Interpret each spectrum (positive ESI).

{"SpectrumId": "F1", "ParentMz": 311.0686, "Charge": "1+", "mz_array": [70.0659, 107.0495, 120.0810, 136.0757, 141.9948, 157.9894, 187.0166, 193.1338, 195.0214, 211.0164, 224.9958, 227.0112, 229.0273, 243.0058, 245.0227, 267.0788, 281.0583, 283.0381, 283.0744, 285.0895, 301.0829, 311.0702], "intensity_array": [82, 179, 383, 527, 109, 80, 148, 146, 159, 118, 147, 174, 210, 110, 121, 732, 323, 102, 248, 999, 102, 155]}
Reads as iron adduct ion (FeC12H19N2O4+). Confidence 0.69. Elutes at 77 s.

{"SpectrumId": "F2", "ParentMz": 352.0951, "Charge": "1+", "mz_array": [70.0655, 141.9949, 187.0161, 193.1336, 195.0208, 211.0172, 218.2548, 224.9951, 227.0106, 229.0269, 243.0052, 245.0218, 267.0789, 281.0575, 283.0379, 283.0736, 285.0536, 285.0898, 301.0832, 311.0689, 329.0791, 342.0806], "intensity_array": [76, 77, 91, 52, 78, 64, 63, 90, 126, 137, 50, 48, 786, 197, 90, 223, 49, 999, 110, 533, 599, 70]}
Reads as iron adduct ion (FeC14H22N3O4+). A better scan would help confirm this. Confidence 0.87. Elutes at 84 s.

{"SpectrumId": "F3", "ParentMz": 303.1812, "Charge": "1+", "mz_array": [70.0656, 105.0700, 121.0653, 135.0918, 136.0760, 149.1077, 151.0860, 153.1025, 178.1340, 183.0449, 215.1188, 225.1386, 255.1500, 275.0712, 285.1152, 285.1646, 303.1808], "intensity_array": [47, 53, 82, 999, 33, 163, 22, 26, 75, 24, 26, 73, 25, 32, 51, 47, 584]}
Small ions: 149.1077 C9H13N2+, 135.0918 C8H11N2+. Ranked ion formulas (unconfirmed): C16H23N4O2+, score 0.33. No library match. Elutes at 82 s.

{"SpectrumId": "F4", "ParentMz": 301.1182, "Charge": "1+", "mz_array": [70.0656, 105.0704, 121.0652, 181.1715, 185.0710, 205.9655, 211.0865, 213.0660, 219.0836, 222.0789, 235.0861, 236.0939, 239.0816, 247.0863, 265.0976, 283.1078, 283.1396, 301.1189], "intensity_array": [36, 38, 79, 35, 148, 30, 369, 37, 80, 49, 59, 27, 246, 100, 85, 999, 42, 46], "annotation": ["", "", "C8H9O+ (C8H8N2O3 lost)", "", "C11H9N2O+ (C5H8O3 lost)", "", "C13H11N2O+ (C3H6O3 lost)", "", "", "", "", "", "C14H11N2O2+ (C2H6O2 lost)", "C16H11N2O+ (3 H2O lost)", "C16H13N2O2+ (2 H2O lost)", "C16H15N2O3+ (H2O lost)", "", "precursor"]}
[M+H]+ of C16H16N2O4; best candidate, uncertain: 3,4,5-trihydroxy-1-(9H-pyrido[3,4-b]indol-1-yl)pentan-1-one, O=C(CC(O)C(O)CO)c1nccc2c1[nH]c1ccccc12. Likely class: Harmala alkaloids. Confidence 0.62. Elutes at 76 s.
Structure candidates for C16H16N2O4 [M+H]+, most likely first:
  62% 3,4,5-trihydroxy-1-(9H-pyrido[3,4-b]indol-1-yl)pentan-1-one, O=C(CC(O)C(O)CO)c1nccc2c1[nH]c1ccccc12
  3% 3,4,5-trihydroxy-2-(9H-pyrido[3,4-b]indol-1-yl)pentanal, O=CC(c1nccc2c1[nH]c1ccccc12)C(O)C(O)CO
  35% not listed

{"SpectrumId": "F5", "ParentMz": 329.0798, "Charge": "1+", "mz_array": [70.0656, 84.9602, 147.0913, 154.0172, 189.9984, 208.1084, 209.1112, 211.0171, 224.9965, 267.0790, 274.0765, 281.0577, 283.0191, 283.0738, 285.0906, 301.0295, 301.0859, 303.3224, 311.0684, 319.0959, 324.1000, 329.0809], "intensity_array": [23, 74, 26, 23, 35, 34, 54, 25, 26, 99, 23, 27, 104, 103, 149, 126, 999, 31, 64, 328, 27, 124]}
Mass differences fit CO to 301.0859, CO2 to 285.0906. Formula: undetermined. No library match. Elutes at 80 s.

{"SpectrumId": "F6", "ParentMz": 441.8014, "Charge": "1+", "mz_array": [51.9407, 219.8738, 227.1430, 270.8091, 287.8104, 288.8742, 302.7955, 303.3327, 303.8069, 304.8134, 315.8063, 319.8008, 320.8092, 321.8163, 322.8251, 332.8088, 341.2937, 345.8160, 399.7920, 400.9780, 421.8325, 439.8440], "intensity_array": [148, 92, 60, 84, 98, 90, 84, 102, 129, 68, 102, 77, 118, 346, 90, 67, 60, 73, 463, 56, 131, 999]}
Likely inorganic or metal-containing ion. Confidence 0.80. Elutes at 81 s.

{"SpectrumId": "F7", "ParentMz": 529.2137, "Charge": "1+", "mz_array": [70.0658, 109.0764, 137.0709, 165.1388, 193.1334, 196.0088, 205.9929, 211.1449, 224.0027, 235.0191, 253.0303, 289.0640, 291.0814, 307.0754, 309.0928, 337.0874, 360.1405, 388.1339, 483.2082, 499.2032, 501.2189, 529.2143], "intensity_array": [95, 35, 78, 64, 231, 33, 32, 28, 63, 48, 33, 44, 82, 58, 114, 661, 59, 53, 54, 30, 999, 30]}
Small ions: 165.1388 C10H17N2+, 137.0709 C7H9N2O+, 70.0658 C4H8N+. Formula: undetermined. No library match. Elutes at 81 s.

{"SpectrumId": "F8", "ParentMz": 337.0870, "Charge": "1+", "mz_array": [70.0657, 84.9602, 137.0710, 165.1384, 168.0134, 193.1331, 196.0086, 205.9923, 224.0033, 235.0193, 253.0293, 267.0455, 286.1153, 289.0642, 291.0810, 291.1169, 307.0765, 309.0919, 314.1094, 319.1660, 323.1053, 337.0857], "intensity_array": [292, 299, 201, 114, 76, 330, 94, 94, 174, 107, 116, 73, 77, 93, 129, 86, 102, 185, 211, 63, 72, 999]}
Likely metal adduct ion. Confidence 0.53. Elutes at 82 s.

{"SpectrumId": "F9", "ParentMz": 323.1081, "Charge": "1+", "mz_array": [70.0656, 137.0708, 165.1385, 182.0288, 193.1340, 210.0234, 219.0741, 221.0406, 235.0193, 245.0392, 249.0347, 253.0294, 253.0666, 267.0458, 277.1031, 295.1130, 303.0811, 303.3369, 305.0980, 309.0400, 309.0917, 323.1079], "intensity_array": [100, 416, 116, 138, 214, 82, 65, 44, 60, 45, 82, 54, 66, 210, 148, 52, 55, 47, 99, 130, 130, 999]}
Mass differences fit H2O to 305.0980, CO to 295.1130, CH2O2 to 277.1031, C4H8 to 267.0458. Small ions: 70.0656 C4H8N+. Possible markers: 70.0656 (proline immonium). Formula: undetermined. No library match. Elutes at 79 s.

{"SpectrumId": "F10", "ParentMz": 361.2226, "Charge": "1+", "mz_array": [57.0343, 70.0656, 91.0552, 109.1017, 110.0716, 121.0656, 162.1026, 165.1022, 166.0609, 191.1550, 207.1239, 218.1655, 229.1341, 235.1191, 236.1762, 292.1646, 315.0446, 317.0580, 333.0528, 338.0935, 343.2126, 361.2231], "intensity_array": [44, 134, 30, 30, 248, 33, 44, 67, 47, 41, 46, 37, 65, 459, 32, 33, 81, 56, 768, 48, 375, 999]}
Mass differences fit H2O to 343.2126. Small ions: 165.1022 C9H13N2O+, 162.1026 C9H12N3+, 110.0716 C5H8N3+, 70.0656 C4H8N+. Possible markers: 110.0716 (histidine immonium), 70.0656 (proline immonium). Formula: undetermined. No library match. Elutes at 79 s.

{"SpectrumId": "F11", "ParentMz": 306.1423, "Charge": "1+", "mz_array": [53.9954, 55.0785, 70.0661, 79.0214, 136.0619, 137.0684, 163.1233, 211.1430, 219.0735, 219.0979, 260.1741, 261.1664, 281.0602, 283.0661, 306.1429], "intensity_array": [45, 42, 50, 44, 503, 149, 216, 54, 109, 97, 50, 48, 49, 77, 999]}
Small ions: 163.1233 C10H15N2+, 136.0619 C5H6N5+. Possible markers: 136.0619 (protonated adenine). Formula: undetermined. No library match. Elutes at 83 s.

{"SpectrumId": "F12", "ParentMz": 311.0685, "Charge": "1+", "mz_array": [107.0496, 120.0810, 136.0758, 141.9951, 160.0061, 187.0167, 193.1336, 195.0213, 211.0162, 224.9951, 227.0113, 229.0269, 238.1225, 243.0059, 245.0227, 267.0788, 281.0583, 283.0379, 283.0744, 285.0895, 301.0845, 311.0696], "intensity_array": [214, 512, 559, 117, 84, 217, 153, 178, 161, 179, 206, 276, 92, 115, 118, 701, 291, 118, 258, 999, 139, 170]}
Reads as iron adduct ion (FeC12H19N2O4+). Confidence 0.69. Elutes at 82 s.

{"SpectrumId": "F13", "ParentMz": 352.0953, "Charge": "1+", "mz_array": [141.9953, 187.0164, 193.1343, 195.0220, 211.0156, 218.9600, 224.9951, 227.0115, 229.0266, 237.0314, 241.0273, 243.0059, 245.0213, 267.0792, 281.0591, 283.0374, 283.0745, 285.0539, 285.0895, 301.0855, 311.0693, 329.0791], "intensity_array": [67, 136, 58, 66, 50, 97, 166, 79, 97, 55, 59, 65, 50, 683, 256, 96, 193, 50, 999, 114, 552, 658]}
Reads as iron adduct ion (FeC14H22N3O4+). Confidence 0.89. Elutes at 78 s.

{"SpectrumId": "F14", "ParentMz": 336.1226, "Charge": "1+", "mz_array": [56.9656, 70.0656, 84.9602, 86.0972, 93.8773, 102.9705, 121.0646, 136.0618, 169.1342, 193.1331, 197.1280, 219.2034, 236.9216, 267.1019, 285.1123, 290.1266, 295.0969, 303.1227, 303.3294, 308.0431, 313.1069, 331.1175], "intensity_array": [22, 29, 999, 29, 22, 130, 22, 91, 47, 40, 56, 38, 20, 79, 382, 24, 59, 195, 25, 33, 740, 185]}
Reads as calcium adduct ion (CaC14H22N3O4+). Confidence 0.66. Elutes at 79 s.

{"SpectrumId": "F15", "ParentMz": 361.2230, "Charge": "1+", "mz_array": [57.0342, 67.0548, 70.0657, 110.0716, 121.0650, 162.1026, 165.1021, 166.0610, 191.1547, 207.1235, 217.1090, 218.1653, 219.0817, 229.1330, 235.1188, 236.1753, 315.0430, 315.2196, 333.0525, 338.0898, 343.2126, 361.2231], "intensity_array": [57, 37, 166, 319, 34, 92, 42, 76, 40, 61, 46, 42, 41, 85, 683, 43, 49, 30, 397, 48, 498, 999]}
Mass differences fit H2O to 343.2126. Small ions: 162.1026 C9H12N3+, 121.0650 C8H9O+, 110.0716 C5H8N3+, 70.0657 C4H8N+, 67.0548 C5H7+. Possible markers: 110.0716 (histidine immonium), 70.0657 (proline immonium). Formula: undetermined. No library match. Elutes at 84 s.

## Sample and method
Organism or sample type: Staphylococcus
Instrument: Q Exactive HF
Preparation in this study: Butanol extraction of culture supernatant; LC-MS/MS on Q Exactive HF.
Medium: BHI
Project: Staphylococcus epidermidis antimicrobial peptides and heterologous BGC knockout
Keywords: Antimicrobial Peptides, Non-targeted Metabolomics
